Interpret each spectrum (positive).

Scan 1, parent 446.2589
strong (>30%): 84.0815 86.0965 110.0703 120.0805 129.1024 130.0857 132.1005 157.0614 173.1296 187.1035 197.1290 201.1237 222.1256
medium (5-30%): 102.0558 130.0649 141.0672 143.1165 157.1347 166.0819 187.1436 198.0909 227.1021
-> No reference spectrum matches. Formula: undetermined. By mass alone: 130.0857 C6H12NO2+, 130.0649 C9H8N+, 129.1024 C6H13N2O+, 120.0805 C8H10N+, 86.0965 C5H12N+. Commonly read as 130.0649 (indole methylene), 120.0805 (phenylalanine immonium), though other structures fit. Eluted at 186 s.

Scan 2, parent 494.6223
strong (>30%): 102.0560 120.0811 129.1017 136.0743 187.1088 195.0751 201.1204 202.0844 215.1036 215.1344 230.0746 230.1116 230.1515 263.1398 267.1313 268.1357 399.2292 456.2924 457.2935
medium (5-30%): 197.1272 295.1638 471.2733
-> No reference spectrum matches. Formula: undetermined. By mass alone: 129.1017 C6H13N2O+, 120.0811 C8H10N+. Commonly read as 120.0811 (phenylalanine immonium), though other structures fit. Eluted at 187 s.

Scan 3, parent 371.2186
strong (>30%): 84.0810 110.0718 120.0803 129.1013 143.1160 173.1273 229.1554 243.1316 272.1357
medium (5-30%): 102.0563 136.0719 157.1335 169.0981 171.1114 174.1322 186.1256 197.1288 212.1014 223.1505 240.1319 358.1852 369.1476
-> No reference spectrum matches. Formula: undetermined. By mass alone: 157.1335 C8H17N2O+, 120.0803 C8H10N+, 84.0810 C5H10N+. Commonly read as 120.0803 (phenylalanine immonium), 84.0810 (lysine or pipecolate immonium), though other structures fit. Eluted at 187 s.

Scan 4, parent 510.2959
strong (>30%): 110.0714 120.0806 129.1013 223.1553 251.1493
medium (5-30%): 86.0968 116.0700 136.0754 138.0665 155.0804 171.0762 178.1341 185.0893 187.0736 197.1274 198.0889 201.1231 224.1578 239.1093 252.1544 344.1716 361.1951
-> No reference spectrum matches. Formula: undetermined. By mass alone: 171.0762 C7H11N2O3+, 136.0754 C8H10NO+, 120.0806 C8H10N+, 116.0700 C5H10NO2+, 110.0714 C5H8N3+, 86.0968 C5H12N+. Commonly read as 136.0754 (tyrosine immonium), 120.0806 (phenylalanine immonium), 110.0714 (histidine immonium), though other structures fit. Eluted at 187 s.

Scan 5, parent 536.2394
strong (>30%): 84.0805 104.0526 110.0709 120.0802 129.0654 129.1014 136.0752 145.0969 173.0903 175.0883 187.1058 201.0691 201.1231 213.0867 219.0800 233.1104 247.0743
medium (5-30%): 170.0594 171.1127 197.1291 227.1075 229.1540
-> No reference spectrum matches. Formula: undetermined. By mass alone: 171.1127 C8H15N2O2+, 145.0969 C6H13N2O2+, 136.0752 C8H10NO+, 129.0654 C5H9N2O2+, 120.0802 C8H10N+, 110.0709 C5H8N3+, 84.0805 C5H10N+. Commonly read as 136.0752 (tyrosine immonium), 120.0802 (phenylalanine immonium), 110.0709 (histidine immonium), though other structures fit. Eluted at 188 s.

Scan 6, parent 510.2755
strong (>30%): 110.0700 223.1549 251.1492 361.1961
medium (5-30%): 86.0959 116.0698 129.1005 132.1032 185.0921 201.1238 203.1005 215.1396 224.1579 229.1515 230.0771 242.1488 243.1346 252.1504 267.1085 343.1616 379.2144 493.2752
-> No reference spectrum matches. Formula: undetermined. By mass alone: 116.0698 C5H10NO2+, 86.0959 C5H12N+. Eluted at 189 s.

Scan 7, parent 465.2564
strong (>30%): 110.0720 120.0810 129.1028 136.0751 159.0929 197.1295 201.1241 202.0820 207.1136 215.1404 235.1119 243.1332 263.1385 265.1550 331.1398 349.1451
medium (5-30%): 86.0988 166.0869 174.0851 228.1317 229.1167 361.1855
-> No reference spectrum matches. Formula: undetermined. By mass alone: 136.0751 C8H10NO+, 120.0810 C8H10N+. Commonly read as 136.0751 (tyrosine immonium), 120.0810 (phenylalanine immonium), though other structures fit. Eluted at 189 s.

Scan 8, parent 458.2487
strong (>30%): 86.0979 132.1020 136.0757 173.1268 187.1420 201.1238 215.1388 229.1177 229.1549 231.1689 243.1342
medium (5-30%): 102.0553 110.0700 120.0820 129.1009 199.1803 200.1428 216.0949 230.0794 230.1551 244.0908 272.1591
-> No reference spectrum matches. Formula: undetermined. By mass alone: 136.0757 C8H10NO+, 132.1020 C6H14NO2+, 102.0553 C4H8NO2+. Commonly read as 136.0757 (tyrosine immonium), though other structures fit. Eluted at 189 s.

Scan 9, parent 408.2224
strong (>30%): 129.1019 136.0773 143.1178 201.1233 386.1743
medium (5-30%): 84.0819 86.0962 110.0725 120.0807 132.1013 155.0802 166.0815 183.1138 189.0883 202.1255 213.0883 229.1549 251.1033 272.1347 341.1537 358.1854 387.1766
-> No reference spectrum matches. Formula: undetermined. By mass alone: 143.1178 C7H15N2O+, 132.1013 C6H14NO2+, 129.1019 C6H13N2O+, 120.0807 C8H10N+, 86.0962 C5H12N+. Commonly read as 120.0807 (phenylalanine immonium), 86.0962 (leucine or isoleucine immonium), though other structures fit. Eluted at 190 s.

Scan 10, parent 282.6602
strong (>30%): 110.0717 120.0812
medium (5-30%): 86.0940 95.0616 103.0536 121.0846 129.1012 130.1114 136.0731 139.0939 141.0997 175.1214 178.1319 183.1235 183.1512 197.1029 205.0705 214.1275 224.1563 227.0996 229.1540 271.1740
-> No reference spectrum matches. Formula: undetermined. Eluted at 190 s.

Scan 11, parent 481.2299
strong (>30%): 86.0966 [C5H12N+] 110.0704 [C5H8N3+] 129.1015 [C6H13N2O+] 136.0753 [C8H10NO+] 201.1223 [C9H17N2O3+]
medium (5-30%): 116.0736 120.0805 [C8H10N+] 137.0824 [C6H9N4+] 141.0638 143.1189 166.0865 [C9H12NO2+] 173.1260 178.1290 185.0959 [C13H13O+] 186.1229 [C8H16N3O2+] 197.1269 213.0830 [C4H13N4O6+] 215.1402 [C13H17N3+•] 229.1170 [C10H17N2O4+] 251.1499 [C12H19N4O2+] 253.1186 [C12H17N2O4+] 439.2581
-> Ion formula probably C22H33N4O8+. This scan alone may not settle the call. (p = 0.69). Eluted at 191 s.
Possible structures for C22H32N4O8 [M+H]+ (probability): 0.06 CC(C)CC(NC(=O)C(N)CC(=O)O)C(=O)NC(Cc1ccc(O)cc1)C(=O)NC(C)C(=O)O (in silico); 0.04 CCC(C)C(NC(=O)C(N)CC(=O)O)C(=O)NC(Cc1ccc(O)cc1)C(=O)NC(C)C(=O)O (in silico); 0.90 none of these

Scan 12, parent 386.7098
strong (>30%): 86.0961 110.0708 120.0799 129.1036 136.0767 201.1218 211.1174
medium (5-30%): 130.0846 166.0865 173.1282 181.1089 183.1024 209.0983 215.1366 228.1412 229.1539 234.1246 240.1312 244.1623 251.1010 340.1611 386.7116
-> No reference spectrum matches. Formula: undetermined. By mass alone: 173.1282 C8H17N2O2+, 166.0865 C9H12NO2+, 120.0799 C8H10N+, 110.0708 C5H8N3+, 86.0961 C5H12N+. Commonly read as 120.0799 (phenylalanine immonium), 110.0708 (histidine immonium), 86.0961 (leucine or isoleucine immonium), though other structures fit. Eluted at 191 s.

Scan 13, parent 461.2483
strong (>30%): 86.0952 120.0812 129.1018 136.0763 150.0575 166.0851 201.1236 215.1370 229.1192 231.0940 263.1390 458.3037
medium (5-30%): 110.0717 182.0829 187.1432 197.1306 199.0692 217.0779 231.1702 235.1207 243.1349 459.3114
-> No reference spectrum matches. Formula: undetermined. By mass alone: 129.1018 C6H13N2O+. Eluted at 191 s.

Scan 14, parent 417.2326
strong (>30%): 86.0972 [C5H12N+] 110.0714 [C5H8N3+] 129.1016 [C6H13N2O+] 143.1184 [C7H15N2O+] 156.0772 [C6H10N3O2+] 159.0780 [C9H9N3+•] 159.1105 170.0587 [C11H8NO+] 183.1133 [C9H15N2O2+] 187.1411 201.1247 [C12H15N3+•] 225.1703 [C11H21N4O+] 229.1209 [C15H17O2+]
medium (5-30%): 102.0585 112.0854 127.0863 [C6H11N2O+] 132.0995 136.0753 [C8H10NO+] 155.0809 [C7H11N2O2+] 172.0742 [C9H8N4+•] 173.1263 215.1363
-> Ion formula probably C18H33N4O7+. The call may need more than this one scan. (p = 0.54). Eluted at 191 s.

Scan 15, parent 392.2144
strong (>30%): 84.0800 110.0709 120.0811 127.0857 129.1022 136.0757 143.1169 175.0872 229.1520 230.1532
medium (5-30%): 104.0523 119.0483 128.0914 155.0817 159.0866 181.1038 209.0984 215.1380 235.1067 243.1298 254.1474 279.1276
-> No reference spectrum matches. Formula: undetermined. By mass alone: 155.0817 C7H11N2O2+, 136.0757 C8H10NO+, 129.1022 C6H13N2O+, 120.0811 C8H10N+, 110.0709 C5H8N3+, 84.0800 C5H10N+. Commonly read as 136.0757 (tyrosine immonium), 120.0811 (phenylalanine immonium), 110.0709 (histidine immonium), though other structures fit. Eluted at 192 s.

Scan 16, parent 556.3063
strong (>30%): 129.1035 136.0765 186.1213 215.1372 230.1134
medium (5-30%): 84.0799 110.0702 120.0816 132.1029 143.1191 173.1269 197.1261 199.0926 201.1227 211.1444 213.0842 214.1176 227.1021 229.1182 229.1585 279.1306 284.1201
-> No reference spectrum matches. Formula: undetermined. Eluted at 192 s.

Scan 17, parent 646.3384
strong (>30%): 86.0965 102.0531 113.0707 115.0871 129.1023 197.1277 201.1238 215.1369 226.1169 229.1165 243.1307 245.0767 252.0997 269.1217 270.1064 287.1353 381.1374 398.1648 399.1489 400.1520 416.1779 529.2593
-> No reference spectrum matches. Formula: undetermined. By mass alone: 129.1023 C6H13N2O+, 113.0707 C5H9N2O+, 86.0965 C5H12N+. Commonly read as 86.0965 (leucine or isoleucine immonium), though other structures fit. Eluted at 192 s.

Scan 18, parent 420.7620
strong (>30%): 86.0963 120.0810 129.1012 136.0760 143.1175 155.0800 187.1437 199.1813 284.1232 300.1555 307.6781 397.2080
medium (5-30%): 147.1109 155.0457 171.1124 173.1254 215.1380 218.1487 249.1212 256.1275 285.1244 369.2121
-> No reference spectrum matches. Formula: undetermined. By mass alone: 171.1124 C8H15N2O2+, 143.1175 C7H15N2O+, 120.0810 C8H10N+, 86.0963 C5H12N+. Commonly read as 120.0810 (phenylalanine immonium), 86.0963 (leucine or isoleucine immonium), though other structures fit. Eluted at 192 s.

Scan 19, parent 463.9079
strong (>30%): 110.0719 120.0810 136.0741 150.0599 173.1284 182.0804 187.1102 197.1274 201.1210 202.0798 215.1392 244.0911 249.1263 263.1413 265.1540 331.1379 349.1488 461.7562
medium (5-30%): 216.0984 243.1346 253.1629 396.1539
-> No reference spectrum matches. Formula: undetermined. By mass alone: 173.1284 C8H17N2O2+, 120.0810 C8H10N+. Commonly read as 120.0810 (phenylalanine immonium), though other structures fit. Eluted at 193 s.

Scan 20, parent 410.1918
strong (>30%): 86.0965 [C5H12N+] 120.0814 [C8H10N+] 129.1019 [C6H13N2O+] 136.0760 [C8H10NO+] 141.1021 [C7H13N2O+] 156.0999 201.1232 [C9H17N2O3+]
medium (5-30%): 84.0424 84.0790 102.0551 [C4H8NO2+] 110.0713 [C5H8N3+] 119.0488 [C8H7O+] 138.0964 146.0618 159.0909 [C10H11N2+] 165.0574 [C12H7N+•] 182.0797 [C9H12NO3+] 183.1127 [C9H15N2O2+] 186.1209 202.1228 [C13H16NO+] 226.1516 251.1003
-> Tentatively Leu-Asp-Tyr, CC(C)CC(N)C(=O)NC(CC(=O)O)C(=O)NC(Cc1ccc(O)cc1)C(=O)O or a related isomer (C19H27N3O7, [M+H]+). (p = 0.51). Eluted at 193 s.

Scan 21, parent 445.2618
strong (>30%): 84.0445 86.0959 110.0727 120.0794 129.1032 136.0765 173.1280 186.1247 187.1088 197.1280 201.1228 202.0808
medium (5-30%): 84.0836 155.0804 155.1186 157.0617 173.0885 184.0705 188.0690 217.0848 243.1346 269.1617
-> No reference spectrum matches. Formula: undetermined. By mass alone: 173.1280 C8H17N2O2+, 86.0959 C5H12N+, 84.0445 C4H6NO+. Commonly read as 84.0445 (glutamate or glutamine fragment), though other structures fit. Eluted at 193 s.

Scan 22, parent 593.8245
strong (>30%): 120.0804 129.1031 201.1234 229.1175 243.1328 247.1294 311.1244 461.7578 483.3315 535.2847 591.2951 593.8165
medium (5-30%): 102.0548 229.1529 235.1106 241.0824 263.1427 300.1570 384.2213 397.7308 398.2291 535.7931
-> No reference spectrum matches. Formula: undetermined. By mass alone: 120.0804 C8H10N+, 102.0548 C4H8NO2+. Commonly read as 120.0804 (phenylalanine immonium), though other structures fit. Eluted at 194 s.

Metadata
Species: Homo sapiens
MS platform: maXis
Study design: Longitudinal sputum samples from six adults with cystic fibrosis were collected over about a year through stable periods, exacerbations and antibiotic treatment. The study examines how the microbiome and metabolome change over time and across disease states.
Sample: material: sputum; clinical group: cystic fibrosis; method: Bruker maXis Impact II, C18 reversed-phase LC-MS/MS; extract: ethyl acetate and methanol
Title: Longitudinal CF Sputum Samples
Accession: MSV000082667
